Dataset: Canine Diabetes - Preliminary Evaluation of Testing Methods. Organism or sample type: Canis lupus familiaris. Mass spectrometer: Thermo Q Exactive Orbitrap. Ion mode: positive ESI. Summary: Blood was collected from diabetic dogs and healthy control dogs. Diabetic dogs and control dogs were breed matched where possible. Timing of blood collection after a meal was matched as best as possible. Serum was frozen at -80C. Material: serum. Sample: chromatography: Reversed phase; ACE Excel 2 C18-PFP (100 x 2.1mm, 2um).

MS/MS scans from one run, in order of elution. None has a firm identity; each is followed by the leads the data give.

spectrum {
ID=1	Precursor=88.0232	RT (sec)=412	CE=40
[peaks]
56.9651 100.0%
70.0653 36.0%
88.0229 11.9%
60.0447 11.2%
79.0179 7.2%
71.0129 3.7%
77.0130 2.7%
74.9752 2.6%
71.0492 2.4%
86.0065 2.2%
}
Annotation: No confident formula. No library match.

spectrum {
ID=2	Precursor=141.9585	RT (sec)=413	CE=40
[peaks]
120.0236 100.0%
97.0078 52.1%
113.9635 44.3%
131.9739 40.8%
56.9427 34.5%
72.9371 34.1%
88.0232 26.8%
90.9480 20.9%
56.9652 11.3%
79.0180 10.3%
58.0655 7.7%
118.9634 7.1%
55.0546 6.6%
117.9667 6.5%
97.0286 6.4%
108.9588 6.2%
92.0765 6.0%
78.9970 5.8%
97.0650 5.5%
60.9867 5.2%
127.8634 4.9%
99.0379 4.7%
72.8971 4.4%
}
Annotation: Reads as iron adduct ion (FeC3H4NO2+). This scan alone may not settle the call.

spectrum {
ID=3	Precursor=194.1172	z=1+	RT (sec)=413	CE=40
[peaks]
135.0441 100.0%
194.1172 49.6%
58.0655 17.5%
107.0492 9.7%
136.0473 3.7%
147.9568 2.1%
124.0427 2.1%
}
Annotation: [M]+ of C11H16NO2; best candidate, uncertain: (4-carboxyphenyl)methyl-trimethylazanium, C[N+](C)(C)Cc1ccc(C(=O)O)cc1.
Peak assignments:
  58.0655 C3H8N+
  107.0492 C7H7O+ (loss of C4H9NO)
  135.0441 C8H7O2+ (loss of C3H9N)
  194.1172 precursor
Chance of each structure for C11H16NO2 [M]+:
  0.57 (4-carboxyphenyl)methyl-trimethylazanium, C[N+](C)(C)Cc1ccc(C(=O)O)cc1
  0.06 (3-carboxyphenyl)methyl-trimethylazanium, C[N+](C)(C)Cc1cccc(C(=O)O)c1
  0.37 something else

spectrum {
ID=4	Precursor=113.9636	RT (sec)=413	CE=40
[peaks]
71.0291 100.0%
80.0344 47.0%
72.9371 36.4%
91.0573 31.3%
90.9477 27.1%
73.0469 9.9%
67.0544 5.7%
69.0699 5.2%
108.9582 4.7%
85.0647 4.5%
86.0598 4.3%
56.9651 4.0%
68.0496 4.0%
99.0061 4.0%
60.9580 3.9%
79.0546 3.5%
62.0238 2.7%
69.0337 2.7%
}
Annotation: Reads as iron adduct ion (FeC2H4NO+). This scan alone may not settle the call.

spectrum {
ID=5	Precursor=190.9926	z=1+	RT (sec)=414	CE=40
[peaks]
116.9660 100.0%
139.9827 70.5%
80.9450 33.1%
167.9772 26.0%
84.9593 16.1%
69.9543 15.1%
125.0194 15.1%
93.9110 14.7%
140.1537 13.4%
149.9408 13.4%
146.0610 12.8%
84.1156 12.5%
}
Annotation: Reads as inorganic or metal-containing ion.

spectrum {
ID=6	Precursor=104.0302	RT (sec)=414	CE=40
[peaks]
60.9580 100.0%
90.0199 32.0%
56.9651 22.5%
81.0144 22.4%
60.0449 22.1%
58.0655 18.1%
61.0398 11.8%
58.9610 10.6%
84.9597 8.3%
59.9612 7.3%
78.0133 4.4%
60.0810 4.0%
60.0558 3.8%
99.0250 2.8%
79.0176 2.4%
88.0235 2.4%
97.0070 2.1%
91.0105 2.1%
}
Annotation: No confident formula. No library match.

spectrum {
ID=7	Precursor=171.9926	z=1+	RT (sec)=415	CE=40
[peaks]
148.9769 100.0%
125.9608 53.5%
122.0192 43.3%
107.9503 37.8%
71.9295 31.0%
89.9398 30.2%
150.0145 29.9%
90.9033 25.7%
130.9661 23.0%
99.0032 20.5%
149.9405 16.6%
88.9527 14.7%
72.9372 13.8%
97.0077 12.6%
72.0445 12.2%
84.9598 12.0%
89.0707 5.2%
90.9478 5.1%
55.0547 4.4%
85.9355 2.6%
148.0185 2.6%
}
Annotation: Reads as inorganic or metal-containing ion.

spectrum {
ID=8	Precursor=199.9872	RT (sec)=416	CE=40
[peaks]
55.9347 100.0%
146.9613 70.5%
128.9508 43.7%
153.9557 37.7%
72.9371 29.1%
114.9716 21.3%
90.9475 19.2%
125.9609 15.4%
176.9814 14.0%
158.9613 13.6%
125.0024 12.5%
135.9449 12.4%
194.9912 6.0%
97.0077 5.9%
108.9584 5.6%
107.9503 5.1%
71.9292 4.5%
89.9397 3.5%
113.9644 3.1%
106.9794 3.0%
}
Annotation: Reads as inorganic or metal-containing ion.

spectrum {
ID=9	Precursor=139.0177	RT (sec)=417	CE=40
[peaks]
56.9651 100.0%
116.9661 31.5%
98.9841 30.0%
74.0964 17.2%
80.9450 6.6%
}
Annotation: Reads as inorganic or metal-containing ion.

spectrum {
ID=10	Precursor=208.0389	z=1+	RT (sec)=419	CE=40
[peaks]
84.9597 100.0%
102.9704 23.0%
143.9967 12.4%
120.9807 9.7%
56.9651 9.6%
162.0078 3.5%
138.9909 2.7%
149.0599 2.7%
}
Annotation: Reads as inorganic or metal-containing ion.

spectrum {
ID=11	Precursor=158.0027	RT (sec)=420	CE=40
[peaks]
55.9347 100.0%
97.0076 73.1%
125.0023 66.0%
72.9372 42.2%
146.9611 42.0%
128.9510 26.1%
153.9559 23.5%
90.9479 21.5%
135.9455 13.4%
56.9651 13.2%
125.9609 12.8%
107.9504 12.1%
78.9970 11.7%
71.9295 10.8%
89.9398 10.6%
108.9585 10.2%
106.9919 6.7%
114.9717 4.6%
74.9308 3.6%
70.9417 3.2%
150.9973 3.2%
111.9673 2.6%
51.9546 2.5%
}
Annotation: Reads as inorganic or metal-containing ion. This scan alone may not settle the call.

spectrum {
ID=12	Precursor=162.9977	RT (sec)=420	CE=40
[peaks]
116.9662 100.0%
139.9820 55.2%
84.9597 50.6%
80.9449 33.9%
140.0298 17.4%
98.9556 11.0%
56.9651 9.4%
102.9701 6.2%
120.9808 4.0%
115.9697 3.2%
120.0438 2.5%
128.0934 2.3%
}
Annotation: Reads as inorganic or metal-containing ion. This scan alone may not settle the call.

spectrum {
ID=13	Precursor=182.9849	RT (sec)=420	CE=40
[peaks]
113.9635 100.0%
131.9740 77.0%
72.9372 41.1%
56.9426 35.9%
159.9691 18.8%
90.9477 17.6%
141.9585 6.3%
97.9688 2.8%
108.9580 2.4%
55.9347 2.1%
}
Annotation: Reads as inorganic or metal-containing ion.

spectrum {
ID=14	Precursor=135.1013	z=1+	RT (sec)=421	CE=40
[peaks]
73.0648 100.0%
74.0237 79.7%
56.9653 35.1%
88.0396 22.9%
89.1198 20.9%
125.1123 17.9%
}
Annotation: [M+H]+ of C6H14O3; best candidate, uncertain: 2-(2-Ethoxyethoxy)ethanol, CCOCCOCCO. Much of the strong signal is not assigned to this ion.

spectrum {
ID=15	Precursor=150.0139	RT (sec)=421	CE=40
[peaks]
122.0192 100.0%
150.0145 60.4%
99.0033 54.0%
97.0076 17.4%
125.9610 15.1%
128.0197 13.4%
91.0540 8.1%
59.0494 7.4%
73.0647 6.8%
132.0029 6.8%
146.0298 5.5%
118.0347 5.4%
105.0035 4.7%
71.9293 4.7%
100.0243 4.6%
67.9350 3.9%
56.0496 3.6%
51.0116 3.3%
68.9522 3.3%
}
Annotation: Losses from the precursor: CO to 122.0192. No confident formula. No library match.

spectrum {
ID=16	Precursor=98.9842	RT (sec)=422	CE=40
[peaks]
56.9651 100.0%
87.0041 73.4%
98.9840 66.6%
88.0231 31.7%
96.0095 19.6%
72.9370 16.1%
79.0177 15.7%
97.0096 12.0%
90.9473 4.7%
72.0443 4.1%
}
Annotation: Tentative composition C2H4KO2+. Much of the strong signal is not assigned to this ion. The spectrum may be mixed.
